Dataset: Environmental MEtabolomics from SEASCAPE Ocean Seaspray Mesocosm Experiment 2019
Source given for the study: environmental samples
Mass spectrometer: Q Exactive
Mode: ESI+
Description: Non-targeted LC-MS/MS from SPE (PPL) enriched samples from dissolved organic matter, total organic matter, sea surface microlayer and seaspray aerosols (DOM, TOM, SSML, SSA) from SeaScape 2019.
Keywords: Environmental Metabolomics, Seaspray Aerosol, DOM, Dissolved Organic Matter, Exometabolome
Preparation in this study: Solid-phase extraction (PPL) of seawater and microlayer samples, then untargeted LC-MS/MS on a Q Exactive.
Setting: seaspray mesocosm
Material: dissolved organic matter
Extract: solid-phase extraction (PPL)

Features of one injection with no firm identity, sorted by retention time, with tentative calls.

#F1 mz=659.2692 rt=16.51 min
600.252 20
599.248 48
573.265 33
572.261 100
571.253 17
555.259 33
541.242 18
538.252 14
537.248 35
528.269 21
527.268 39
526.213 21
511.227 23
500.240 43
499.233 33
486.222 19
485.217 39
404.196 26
Ion C35H39N4O9+, likely [M+H]+ of C35H38N4O9; structure open. (p = 0.76).
Peaks: 404.196: C24H26N3O3+; 571.253: C32H35N4O6+ (loss of C3H4O3); 599.248: C33H35N4O7+ (loss of C2H4O2)

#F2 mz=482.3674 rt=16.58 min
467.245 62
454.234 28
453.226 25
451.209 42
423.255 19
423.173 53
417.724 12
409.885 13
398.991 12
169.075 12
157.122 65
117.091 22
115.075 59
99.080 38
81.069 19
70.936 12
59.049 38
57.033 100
Ion formula probably C24H52NO8+. (p = 0.51).
Peaks: 57.033: C3H5O+; 59.049: C3H7O+; 81.069: C6H9+; 99.080: C6H11O+; 115.075: C6H11O2+; 117.091: C6H13O2+; 157.122: C9H17O2+

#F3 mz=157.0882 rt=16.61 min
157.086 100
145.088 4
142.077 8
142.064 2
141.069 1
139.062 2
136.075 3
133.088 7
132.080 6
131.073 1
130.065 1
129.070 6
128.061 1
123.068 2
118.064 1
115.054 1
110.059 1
Low-mass fragments fit 142.064 C10H8N+, 141.069 C11H9+, 130.065 C9H8N+, 129.070 C10H9+, 118.064 C8H8N+, 115.054 C9H7+.
